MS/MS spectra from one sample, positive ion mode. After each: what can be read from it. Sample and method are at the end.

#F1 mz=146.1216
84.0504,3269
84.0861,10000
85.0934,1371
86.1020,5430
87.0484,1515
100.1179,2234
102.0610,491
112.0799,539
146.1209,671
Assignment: Precursor loses CH2O2 to 100.1179, C3H9N to 87.0484, C2H4O2 to 86.1020. No formula scored well. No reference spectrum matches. RT 0.3 min.

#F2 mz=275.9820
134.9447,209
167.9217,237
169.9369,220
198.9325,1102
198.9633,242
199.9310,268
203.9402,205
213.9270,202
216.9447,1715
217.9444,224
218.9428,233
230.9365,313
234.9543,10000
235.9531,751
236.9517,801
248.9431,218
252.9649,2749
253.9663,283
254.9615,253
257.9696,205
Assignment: Likely inorganic or metal-containing ion. (p = 0.80). RT 0.9 min.

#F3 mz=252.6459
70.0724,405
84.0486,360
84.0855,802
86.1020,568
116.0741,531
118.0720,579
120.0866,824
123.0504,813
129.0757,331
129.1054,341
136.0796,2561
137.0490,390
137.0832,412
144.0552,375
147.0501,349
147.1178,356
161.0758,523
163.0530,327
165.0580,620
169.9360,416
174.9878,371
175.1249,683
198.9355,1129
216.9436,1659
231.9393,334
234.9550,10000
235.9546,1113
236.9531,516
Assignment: Likely inorganic or metal-containing ion. A better scan would help confirm this. (p = 0.68). RT 0.7 min.

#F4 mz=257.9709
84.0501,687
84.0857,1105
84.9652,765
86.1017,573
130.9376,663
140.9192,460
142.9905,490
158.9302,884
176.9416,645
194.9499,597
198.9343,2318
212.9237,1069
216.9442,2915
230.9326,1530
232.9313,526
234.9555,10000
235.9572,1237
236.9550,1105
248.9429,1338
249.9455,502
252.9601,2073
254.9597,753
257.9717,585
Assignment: Likely inorganic or metal-containing ion. (p = 0.80). RT 1.0 min.

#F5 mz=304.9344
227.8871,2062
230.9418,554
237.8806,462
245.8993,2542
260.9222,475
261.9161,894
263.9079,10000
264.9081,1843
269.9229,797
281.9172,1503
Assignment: Likely inorganic or metal-containing ion. (p = 0.80). RT 0.2 min.

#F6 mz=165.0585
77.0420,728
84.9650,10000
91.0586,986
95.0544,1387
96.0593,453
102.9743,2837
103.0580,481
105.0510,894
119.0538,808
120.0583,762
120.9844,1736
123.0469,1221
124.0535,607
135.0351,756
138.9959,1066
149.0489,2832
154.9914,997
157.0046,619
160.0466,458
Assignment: Likely inorganic or metal-containing ion. A better scan would help confirm this. (p = 0.66). RT 0.4 min.

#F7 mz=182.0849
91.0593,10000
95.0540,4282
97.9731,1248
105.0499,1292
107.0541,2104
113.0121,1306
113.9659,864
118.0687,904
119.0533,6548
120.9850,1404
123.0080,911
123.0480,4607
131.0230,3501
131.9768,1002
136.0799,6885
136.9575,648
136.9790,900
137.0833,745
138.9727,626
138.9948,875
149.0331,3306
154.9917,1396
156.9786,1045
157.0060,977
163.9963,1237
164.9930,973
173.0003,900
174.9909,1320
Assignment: Precursor loses CH2O2 to 136.0799, C2H5NO2 to 107.0541. Ranked ion formulas (unconfirmed): C6H16NO3S+ 0.39. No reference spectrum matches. RT 0.4 min.

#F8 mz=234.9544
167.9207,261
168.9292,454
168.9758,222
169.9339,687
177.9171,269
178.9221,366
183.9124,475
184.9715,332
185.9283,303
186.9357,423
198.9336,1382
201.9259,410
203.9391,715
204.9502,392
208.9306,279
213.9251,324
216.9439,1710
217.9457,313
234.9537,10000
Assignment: Likely inorganic or metal-containing ion. (p = 0.80). RT 0.0 min.

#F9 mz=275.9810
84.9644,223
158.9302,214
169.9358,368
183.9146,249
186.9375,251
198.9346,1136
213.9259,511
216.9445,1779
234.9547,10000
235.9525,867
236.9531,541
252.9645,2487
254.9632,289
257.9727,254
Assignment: Likely inorganic or metal-containing ion. (p = 0.80). RT 0.1 min.

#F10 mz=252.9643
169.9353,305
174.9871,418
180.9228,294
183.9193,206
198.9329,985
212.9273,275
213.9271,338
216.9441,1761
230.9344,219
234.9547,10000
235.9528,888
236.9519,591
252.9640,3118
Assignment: Likely inorganic or metal-containing ion. (p = 0.80). RT 0.0 min.

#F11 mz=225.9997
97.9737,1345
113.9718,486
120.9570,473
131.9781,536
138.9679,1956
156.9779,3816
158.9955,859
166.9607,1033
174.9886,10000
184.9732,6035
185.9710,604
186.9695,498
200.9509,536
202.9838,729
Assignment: Likely inorganic or metal-containing ion. (p = 0.80). RT 0.2 min.

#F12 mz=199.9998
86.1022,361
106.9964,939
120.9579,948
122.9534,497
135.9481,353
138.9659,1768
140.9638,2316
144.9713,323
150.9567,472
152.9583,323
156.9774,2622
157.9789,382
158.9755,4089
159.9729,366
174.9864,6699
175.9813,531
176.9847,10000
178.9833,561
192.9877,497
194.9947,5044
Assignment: Likely inorganic or metal-containing ion. (p = 0.80). RT 0.9 min.

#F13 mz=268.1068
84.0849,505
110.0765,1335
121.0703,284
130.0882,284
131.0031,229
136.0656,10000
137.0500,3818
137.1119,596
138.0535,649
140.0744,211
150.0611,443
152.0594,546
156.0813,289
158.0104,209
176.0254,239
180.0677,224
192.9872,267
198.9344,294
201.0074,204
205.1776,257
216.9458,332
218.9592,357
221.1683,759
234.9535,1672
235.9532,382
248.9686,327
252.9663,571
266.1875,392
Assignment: Precursor loses C5H8O4 to 136.0656. [M+H]+ of C10H13N5O4; best candidate, uncertain: Adenosine, Nc1ncnc2c1ncn2C1OC(CO)C(O)C1O. Likely class: Purine nucleosides. (p = 0.57). RT 0.5 min.
Chance of each structure for C10H13N5O4 [M+H]+: 0.57 Adenosine, Nc1ncnc2c1ncn2C1OC(CO)C(O)C1O | 0.03 NC1(n2cnc3c(=O)[nH]cnc32)OC(CO)CC1O | 0.03 Nc1nncc2c1ncn2C1OC(CO)C(O)C1O | 0.03 2-(6-aminopurin-9-yl)-5-methoxyoxolane-3,4-diol, COC1OC(n2cnc3c(N)ncnc32)C(O)C1O | 0.34 something else

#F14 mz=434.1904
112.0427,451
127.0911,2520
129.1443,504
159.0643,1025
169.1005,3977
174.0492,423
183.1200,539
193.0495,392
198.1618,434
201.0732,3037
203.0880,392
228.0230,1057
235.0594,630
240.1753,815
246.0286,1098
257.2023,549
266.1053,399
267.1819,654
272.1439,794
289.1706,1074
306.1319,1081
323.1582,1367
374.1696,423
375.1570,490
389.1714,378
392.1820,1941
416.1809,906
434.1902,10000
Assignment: Precursor loses H2O to 416.1809, C2H2O to 392.1820, C2H4O2 to 374.1696. Likely formula C17H31N5O4S2 ([M+H]+, ion C17H32N5O4S2+). A better scan would help confirm this. (p = 0.81). RT 0.7 min.

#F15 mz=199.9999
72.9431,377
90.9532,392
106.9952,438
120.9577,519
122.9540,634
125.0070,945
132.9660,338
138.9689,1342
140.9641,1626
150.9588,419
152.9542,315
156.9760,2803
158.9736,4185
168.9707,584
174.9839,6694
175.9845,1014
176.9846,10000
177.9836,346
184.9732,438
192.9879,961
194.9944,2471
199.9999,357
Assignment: Likely inorganic or metal-containing ion. (p = 0.80). RT 0.1 min.

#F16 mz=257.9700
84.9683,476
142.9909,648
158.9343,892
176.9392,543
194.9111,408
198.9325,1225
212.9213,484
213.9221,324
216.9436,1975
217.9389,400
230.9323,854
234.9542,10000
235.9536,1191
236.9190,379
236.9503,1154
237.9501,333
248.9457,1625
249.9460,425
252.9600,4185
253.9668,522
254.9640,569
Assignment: Likely inorganic or metal-containing ion. (p = 0.80). RT 0.0 min.

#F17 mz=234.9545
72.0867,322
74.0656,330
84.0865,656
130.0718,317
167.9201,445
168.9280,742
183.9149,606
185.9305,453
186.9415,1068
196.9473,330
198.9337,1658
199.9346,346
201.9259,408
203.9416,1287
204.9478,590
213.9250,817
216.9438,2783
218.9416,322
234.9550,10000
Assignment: Likely inorganic or metal-containing ion. (p = 0.80). RT 0.8 min.

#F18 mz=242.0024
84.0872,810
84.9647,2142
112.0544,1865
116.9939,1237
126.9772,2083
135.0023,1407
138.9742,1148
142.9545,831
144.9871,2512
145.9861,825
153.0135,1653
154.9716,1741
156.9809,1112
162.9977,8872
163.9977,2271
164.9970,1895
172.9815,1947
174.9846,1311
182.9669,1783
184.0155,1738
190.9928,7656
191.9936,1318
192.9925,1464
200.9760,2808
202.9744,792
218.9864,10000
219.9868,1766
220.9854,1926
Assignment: Likely inorganic or metal-containing ion. (p = 0.80). RT 0.3 min.

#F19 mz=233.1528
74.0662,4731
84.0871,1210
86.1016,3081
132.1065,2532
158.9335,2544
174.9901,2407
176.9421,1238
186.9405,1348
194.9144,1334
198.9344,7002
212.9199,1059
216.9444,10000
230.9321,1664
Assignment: Ion formula probably C10H21N2O4+. A better scan would help confirm this. Some main peaks are unassigned, so the spectrum may be mixed. RT 1.0 min.

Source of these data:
Organism: Mus musculus
MS platform: impact
Study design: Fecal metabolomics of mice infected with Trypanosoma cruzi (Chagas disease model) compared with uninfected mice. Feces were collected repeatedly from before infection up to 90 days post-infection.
Treatment: uninfected control
Infection phase: post
Method: LC-MS C18 positive ESI, maXis Impact
Extract: 50% methanol
Health: healthy
Latitude and longitude as deposited: 32.84 N, 117.26 W
Material: feces
Time: day 10 post-infection
Repository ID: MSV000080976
